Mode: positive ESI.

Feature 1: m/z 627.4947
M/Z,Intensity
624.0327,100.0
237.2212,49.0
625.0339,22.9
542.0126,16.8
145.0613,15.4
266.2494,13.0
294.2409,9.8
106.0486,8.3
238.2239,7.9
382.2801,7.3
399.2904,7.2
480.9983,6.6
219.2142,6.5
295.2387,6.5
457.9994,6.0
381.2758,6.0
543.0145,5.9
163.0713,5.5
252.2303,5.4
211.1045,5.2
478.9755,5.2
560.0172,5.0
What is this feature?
Best ion formula, uncertain: C35H67N2O7+. Much of the strong signal is not assigned to this ion. RT = 15.3 min

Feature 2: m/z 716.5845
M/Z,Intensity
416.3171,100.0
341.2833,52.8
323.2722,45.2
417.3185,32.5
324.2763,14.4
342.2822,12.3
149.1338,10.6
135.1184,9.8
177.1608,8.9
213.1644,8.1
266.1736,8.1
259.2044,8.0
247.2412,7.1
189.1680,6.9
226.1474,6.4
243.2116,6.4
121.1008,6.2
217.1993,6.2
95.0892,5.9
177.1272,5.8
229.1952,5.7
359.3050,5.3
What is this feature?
C44H78NO6+; most likely C44H77NO6 as [M+H]+. No structure assigned. Likely class: Steroids and steroid derivatives. Estimated probability 0.86. RT = 15.2 min.
Annotated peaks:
- 121.1008: C9H13+
- 177.1272: C12H17O+
- 213.1644: C16H21+
- 229.1952: C17H25+
- 243.2116: C18H27+
- 247.2412: C18H31+
- 323.2722: C24H35+
- 341.2833: C24H37O+
- 416.3171: C26H42NO3+
Chance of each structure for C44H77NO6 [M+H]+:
- CCCCCCC(O)CCCCCCCCCCC(=O)OC1CCC2(C)C(CCC3C2CCC2(C)C(C(C)CCC(=O)NCC(=O)O)CCC32)C1 (in silico), p=0.17
- not listed, p=0.83

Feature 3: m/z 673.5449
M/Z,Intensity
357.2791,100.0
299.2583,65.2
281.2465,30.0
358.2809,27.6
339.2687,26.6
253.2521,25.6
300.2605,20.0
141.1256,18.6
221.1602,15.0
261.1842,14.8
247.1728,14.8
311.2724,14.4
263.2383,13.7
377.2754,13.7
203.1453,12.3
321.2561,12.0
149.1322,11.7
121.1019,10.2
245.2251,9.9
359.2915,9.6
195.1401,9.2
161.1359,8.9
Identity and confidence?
Best ion formula, uncertain: C42H73O6+. This scan alone may not settle the call. Estimated probability 0.58. RT = 15.2 min.
Annotated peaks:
- 121.1019: C9H13+
- 149.1322: C11H17+
- 253.2521: C17H33O+
- 261.1842: C17H25O2+
- 263.2383: C18H31O+
- 281.2465: C18H33O2+
- 299.2583: C18H35O3+
- 311.2724: C23H35+
- 339.2687: C24H35O+
- 357.2791: C24H37O2+

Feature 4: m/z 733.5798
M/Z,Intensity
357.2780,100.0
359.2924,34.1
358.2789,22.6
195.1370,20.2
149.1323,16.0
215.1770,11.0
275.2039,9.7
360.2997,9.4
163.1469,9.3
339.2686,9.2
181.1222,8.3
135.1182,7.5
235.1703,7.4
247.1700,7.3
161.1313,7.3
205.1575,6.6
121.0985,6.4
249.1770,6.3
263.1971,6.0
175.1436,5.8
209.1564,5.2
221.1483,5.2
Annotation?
C48H77O5+; most likely C48H76O5 as [M+H]+. No structure assigned. This scan alone may not settle the call. Estimated probability 0.71. RT = 15.2 min.
Annotated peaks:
- 149.1323: C11H17+
- 181.1222: C11H17O2+
- 235.1703: C15H23O2+
- 247.1700: C16H23O2+
- 339.2686: C24H35O+
- 357.2780: C24H37O2+
Chance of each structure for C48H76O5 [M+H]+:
- CCC=CCC=CCC=CCC=CCC=CCCCCCCCC(=O)OC1CCC2(C)C(CCC3C2CC(O)C2(C)C(C(C)CCC(=O)O)CCC32)C1, p=0.25
- not listed, p=0.75

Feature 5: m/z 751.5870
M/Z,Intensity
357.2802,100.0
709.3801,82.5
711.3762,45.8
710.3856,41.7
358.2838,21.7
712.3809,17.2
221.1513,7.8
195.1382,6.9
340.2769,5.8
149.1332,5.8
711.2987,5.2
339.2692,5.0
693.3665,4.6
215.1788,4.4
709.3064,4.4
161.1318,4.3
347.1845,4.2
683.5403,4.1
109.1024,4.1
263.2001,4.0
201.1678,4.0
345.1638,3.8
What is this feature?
Best ion formula, uncertain: C48H79O6+. This scan alone may not settle the call. Much of the strong signal is not assigned to this ion. RT = 15.1 min

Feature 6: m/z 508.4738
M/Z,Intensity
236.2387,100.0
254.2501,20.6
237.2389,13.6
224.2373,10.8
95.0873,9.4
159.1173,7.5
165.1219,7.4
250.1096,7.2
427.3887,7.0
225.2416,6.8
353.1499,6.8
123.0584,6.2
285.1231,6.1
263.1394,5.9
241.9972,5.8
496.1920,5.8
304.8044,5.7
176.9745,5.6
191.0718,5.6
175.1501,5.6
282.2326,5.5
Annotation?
Best ion formula, uncertain: C32H62NO3+. Another ion of the same compound would help confirm this. Estimated probability 0.75. RT = 15.2 min.
Annotated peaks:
- 159.1173: C12H15+
- 224.2373: C15H30N+
- 236.2387: C16H30N+

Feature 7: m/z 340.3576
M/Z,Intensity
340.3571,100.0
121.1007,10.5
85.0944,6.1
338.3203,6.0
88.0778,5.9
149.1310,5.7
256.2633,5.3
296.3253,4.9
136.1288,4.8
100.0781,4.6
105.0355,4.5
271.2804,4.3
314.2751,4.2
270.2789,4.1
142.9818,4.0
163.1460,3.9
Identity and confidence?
Best ion formula, uncertain: C22H46NO+. RT = 14.9 min

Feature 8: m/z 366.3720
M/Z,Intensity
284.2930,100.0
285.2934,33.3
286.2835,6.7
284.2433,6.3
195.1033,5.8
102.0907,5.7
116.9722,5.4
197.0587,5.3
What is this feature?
The ion is C24H48NO+. This scan alone may not settle the call. RT = 14.7 min

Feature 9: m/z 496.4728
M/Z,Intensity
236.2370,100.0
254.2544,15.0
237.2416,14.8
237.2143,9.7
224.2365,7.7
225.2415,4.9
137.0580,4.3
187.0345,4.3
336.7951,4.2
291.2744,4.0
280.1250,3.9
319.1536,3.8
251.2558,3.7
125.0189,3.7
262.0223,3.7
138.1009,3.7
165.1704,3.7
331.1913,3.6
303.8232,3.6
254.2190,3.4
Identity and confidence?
Tentatively the lipid Cer 31:1;O2 (C31H61NO3, [M+H]+). This scan alone may not settle the call. Estimated probability 0.65. RT = 15.2 min.
Annotated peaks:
- 224.2365: C15H30N+
- 236.2370: C16H30N+

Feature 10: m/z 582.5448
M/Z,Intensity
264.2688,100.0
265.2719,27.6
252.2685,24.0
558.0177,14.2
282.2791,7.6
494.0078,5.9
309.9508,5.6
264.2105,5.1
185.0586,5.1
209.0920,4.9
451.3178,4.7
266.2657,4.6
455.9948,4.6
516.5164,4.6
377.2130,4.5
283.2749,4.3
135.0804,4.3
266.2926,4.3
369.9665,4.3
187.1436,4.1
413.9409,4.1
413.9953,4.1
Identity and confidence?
Likely the lipid Cer 36:1;O3 (C36H71NO4, [M+H]+). This scan alone may not settle the call. Estimated probability 0.70. RT = 14.9 min.
Annotated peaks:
- 135.0804: C9H11O+
- 252.2685: C17H34N+
- 264.2688: C18H34N+
- 282.2791: C18H36NO+
- 516.5164: C35H66NO+

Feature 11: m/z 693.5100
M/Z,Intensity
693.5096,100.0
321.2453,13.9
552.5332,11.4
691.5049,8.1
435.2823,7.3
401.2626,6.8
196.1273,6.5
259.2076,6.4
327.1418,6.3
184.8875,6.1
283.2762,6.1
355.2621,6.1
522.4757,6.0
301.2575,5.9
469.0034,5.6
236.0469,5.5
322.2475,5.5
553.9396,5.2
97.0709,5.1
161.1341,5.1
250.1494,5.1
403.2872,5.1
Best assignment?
The ion is C42H70NaO6+. Another ion of the same compound would help confirm this. RT = 14.7 min

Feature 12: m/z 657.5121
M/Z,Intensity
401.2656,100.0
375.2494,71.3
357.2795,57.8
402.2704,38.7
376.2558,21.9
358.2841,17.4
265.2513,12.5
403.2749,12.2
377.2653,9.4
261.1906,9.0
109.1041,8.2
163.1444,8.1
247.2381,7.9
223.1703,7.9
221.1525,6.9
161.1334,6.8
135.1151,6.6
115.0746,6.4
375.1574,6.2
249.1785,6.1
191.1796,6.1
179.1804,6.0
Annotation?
Fragments with one fitting formula: 163.1444 C7H19N2O2+, 161.1334 C12H17+. RT = 14.7 min

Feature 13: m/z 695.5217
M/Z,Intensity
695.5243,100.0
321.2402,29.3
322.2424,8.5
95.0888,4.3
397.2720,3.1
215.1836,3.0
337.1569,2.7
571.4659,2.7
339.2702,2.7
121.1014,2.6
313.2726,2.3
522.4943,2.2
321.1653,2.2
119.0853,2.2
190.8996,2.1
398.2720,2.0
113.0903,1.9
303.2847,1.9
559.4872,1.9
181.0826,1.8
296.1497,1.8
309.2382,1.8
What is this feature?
Best ion formula, uncertain: C42H72NaO6+. Another ion of the same compound would help confirm this. Estimated probability 0.63. RT = 15.3 min.
Annotated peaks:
- 119.0853: C9H11+
- 121.1014: C9H13+
- 313.2726: C19H37O3+
- 321.2402: C18H34NaO3+
- 339.2702: C24H35O+
- 397.2720: C24H38NaO3+
- 695.5243: precursor

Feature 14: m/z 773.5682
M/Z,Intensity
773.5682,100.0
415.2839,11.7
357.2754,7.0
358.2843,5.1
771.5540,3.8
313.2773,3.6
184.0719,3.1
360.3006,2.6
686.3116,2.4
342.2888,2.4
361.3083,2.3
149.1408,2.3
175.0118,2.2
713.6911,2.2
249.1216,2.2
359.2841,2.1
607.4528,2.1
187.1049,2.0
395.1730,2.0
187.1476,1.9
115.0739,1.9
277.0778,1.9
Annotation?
Best ion formula, uncertain: C48H78NaO6+. Another ion of the same compound would help confirm this. RT = 15.2 min

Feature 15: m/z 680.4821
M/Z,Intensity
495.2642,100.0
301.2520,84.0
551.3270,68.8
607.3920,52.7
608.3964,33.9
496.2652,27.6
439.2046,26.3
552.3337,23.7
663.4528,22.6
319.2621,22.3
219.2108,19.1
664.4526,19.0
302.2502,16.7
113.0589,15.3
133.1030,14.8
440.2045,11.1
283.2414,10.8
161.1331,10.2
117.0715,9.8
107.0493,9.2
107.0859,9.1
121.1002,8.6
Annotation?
Best ion formula, uncertain: C42H67NO4P+. Likely class: Organic phosphoric acids and derivatives. Estimated probability 0.59. RT = 15.6 min.
Annotated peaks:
- 107.0493: C7H7O+
- 107.0859: C8H11+
- 161.1331: C12H17+
- 219.2108: C16H27+
- 283.2414: C21H31+
- 301.2520: C21H33O+
- 439.2046: C26H32O4P+
- 495.2642: C30H40O4P+
- 551.3270: C34H48O4P+
- 607.3920: C38H56O4P+
- 608.3964: C38H57O4P+•
- 663.4528: C42H64O4P+
- 664.4526: C41H63NO4P+
Chance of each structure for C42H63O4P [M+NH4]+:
- Tris(2,4-di-tert-butylphenyl)phosphate, CC(C)(C)c1ccc(OP(=O)(Oc2ccc(C(C)(C)C)cc2C(C)(C)C)Oc2ccc(C(C)(C)C)cc2C(C)(C)C)c(C(C)(C)C)c1, p=0.30
- not listed, p=0.70

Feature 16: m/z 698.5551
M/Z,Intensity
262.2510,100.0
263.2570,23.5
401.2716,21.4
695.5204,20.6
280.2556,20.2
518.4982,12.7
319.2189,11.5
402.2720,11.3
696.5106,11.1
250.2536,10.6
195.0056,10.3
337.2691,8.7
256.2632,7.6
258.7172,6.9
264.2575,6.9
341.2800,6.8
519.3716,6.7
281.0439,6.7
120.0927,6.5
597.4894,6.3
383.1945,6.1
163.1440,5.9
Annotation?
The ion is C40H76NO8+. This scan alone may not settle the call. RT = 14.7 min

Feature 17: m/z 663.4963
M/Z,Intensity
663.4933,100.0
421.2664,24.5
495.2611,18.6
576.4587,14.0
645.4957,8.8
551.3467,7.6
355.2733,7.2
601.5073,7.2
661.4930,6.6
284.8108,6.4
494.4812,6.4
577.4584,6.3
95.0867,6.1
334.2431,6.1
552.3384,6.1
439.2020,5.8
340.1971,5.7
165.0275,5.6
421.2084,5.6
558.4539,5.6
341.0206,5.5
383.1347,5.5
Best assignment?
Best ion formula, uncertain: C36H68N2NaO7+. This scan alone may not settle the call. RT = 15.5 min

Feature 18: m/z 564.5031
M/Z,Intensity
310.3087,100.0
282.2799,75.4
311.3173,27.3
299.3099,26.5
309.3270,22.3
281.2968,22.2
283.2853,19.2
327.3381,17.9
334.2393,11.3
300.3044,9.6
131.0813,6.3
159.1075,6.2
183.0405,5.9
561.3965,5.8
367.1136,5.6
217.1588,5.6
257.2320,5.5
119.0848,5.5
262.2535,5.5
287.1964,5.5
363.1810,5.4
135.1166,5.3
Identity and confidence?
Best ion formula, uncertain: C35H66NO4+. This scan alone may not settle the call. RT = 15.5 min

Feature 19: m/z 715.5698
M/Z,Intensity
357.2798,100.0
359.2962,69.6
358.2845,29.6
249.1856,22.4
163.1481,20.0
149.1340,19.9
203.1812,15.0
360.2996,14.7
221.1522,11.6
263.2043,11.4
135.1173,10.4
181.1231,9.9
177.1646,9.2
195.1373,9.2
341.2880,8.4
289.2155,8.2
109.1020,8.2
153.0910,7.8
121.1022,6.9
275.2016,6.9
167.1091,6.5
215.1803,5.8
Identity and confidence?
Fragments with one fitting formula: 163.1481 C12H19+, 135.1173 C10H15+, 109.1020 C8H13+. RT = 15.2 min

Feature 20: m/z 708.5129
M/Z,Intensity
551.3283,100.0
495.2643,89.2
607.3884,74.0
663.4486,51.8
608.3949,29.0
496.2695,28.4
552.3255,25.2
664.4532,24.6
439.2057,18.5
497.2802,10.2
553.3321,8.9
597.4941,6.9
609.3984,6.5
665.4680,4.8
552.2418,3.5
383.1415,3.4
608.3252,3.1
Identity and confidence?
Ranked ion formulas (unconfirmed): C37H76NO7P2+ (72% of fragment height). RT = 15.7 min

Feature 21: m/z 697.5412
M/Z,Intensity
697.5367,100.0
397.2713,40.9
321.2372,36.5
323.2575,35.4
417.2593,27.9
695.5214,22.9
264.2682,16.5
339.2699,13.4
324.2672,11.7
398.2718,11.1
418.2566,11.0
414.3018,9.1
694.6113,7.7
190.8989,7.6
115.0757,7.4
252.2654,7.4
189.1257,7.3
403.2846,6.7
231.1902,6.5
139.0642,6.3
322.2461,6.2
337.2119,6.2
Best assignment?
Best ion formula, uncertain: C42H74NaO6+. This scan alone may not settle the call. RT = 14.9 min

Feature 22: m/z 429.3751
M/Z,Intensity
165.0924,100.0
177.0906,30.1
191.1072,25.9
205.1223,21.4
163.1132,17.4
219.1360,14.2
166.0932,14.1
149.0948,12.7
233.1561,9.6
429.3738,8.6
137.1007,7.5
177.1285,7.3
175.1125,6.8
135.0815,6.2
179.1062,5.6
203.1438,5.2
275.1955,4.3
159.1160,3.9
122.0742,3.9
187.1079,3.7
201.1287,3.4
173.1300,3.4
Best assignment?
The ion is C29H49O2+. This scan alone may not settle the call. RT = 15.5 min

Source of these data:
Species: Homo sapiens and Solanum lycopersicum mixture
Acquired on: maXis
Material: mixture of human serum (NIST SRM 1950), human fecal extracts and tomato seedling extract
Extract: 70/30 methanol/water, SPE Oasis HLB
Serum percent: 0
Project: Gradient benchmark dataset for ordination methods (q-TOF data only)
